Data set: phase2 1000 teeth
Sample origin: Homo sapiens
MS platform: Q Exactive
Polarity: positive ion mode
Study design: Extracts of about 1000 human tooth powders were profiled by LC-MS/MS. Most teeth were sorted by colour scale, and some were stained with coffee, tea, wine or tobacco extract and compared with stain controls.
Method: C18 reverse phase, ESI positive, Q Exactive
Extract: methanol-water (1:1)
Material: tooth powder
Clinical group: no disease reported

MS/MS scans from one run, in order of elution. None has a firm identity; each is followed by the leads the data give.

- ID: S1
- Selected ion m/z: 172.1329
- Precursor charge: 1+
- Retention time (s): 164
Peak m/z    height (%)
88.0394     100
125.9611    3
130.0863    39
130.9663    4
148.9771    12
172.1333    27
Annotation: C9H18NO2+; most likely C9H17NO2 as [M+H]+. No structure assigned. Estimated probability 0.82.
Peak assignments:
88.0394: C3H6NO2+ (C6H12 lost)
130.0863: C6H12NO2+ (C3H6 lost)
172.1333: C9H18NO2+ precursor

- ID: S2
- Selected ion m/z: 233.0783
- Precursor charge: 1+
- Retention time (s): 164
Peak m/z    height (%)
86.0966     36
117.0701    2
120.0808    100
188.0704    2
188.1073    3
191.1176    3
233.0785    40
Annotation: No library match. Candidate ion formulas, none certain: C9H17N2OS2+ (77% of fragment height). Small ions: 86.0966 C5H12N+. Commonly read as 86.0966 (leucine or isoleucine immonium), though other structures fit.

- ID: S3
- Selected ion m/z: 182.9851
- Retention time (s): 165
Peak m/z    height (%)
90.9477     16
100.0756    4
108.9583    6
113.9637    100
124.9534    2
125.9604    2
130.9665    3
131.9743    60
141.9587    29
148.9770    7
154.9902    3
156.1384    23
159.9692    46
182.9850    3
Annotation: Likely inorganic or metal-containing ion. Estimated probability 0.80.

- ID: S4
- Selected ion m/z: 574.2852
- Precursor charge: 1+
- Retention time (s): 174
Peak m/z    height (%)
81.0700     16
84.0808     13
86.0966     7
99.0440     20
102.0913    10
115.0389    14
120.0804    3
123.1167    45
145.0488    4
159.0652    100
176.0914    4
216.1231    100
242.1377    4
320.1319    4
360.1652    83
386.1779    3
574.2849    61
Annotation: Best ion formula, uncertain: C27H44NO12+. Estimated probability 0.78.
Peak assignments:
81.0700: C6H9+
84.0808: C5H10N+
86.0966: C5H12N+
99.0440: C5H7O2+
102.0913: C5H12NO+
115.0389: C5H7O3+
123.1167: C9H15+
159.0652: C7H11O4+
176.0914: C7H14NO4+
216.1231: C10H18NO4+
242.1377: C12H20NO4+
360.1652: C16H26NO8+
574.2849: C27H44NO12+ precursor

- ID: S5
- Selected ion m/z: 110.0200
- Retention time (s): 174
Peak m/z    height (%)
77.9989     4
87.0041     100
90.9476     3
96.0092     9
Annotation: Likely magnesium adduct ion: MgC2H4N3O+. Estimated probability 0.92.

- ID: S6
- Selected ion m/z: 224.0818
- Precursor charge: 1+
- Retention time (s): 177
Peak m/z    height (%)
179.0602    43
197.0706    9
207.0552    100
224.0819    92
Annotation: Likely phenazine-1-carboxamide, NC(=O)c1cccc2nc3ccccc3nc12 (C13H9N3O, [M+H]+). Estimated probability 0.86.
Ranked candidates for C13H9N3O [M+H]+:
86% phenazine-1-carboxamide, NC(=O)c1cccc2nc3ccccc3nc12
14% not listed
Peak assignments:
179.0602: C12H7N2+ (CH3NO lost)
197.0706: C12H9N2O+ (HCN lost)
207.0552: C13H7N2O+ (NH3 lost)
224.0819: C13H10N3O+ precursor

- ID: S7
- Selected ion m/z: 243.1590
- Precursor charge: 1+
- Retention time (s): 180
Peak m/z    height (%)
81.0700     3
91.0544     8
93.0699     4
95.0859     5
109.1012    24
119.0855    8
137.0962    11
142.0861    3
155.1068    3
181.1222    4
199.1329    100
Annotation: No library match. Candidate ion formulas, none certain: C13H23O4+ (86% of fragment height). The first would be C13H22O4 as [M+H]+. Assuming C13H23O4+: fragment formulas: 199.1329 C11H19O3+, 137.0962 C9H13O+, 119.0855 C9H11+, 109.1012 C8H13+, 95.0859 C7H11+, 91.0544 C7H7+.

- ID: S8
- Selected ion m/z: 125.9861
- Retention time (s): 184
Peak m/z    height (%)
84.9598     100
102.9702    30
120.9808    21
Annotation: Likely calcium adduct ion: CaC3H4NO2+. Estimated probability 0.65.

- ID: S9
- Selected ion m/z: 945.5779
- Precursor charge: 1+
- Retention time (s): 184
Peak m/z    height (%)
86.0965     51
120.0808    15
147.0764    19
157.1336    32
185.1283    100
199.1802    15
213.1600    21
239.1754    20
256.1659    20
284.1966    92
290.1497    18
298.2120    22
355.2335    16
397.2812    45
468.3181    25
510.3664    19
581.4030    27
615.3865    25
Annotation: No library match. No formula scored well. Small ions: 157.1336 C8H17N2O+, 147.0764 C5H11N2O3+, 120.0808 C8H10N+, 86.0965 C5H12N+. Commonly read as 120.0808 (phenylalanine immonium), 86.0965 (leucine or isoleucine immonium), though other structures fit.

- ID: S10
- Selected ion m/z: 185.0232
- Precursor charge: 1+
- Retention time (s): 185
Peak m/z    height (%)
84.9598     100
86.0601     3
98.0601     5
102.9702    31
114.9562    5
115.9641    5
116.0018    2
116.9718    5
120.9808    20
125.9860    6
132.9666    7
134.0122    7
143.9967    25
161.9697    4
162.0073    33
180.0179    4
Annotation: Likely calcium adduct ion: CaC5H9N2O3+. Estimated probability 0.93.

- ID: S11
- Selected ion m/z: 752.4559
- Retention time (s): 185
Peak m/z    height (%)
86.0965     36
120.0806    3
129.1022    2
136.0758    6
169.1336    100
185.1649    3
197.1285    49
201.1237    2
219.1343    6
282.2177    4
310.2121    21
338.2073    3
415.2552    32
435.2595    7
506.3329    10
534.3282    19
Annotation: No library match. No formula scored well. Small ions: 136.0758 C8H10NO+, 86.0965 C5H12N+. Commonly read as 86.0965 (leucine or isoleucine immonium), though other structures fit.

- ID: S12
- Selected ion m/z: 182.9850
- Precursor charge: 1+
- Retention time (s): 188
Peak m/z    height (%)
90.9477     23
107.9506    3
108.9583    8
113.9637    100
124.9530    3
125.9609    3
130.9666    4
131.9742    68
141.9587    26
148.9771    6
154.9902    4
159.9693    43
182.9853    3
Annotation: Likely inorganic or metal-containing ion. Estimated probability 0.80.

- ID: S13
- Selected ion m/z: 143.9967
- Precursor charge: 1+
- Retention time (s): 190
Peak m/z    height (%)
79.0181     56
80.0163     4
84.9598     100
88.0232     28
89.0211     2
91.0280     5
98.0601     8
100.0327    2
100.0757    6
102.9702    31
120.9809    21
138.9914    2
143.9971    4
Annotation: Likely calcium adduct ion: CaC3H6NO3+. Estimated probability 0.58.

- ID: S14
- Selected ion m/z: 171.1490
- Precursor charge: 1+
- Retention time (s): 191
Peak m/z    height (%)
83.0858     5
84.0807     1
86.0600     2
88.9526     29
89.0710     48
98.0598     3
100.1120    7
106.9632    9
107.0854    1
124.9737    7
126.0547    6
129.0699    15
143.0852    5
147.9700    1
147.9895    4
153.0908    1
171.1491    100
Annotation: C9H19N2O+; most likely C9H18N2O as [M+H]+. No structure assigned.

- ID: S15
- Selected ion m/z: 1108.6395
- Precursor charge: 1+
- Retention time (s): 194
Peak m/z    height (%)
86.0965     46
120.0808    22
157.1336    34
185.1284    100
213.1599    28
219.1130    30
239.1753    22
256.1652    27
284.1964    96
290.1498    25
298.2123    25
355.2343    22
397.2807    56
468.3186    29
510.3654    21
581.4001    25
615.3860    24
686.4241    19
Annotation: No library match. No formula scored well. Small ions: 157.1336 C8H17N2O+, 120.0808 C8H10N+, 86.0965 C5H12N+. Commonly read as 120.0808 (phenylalanine immonium), 86.0965 (leucine or isoleucine immonium), though other structures fit.
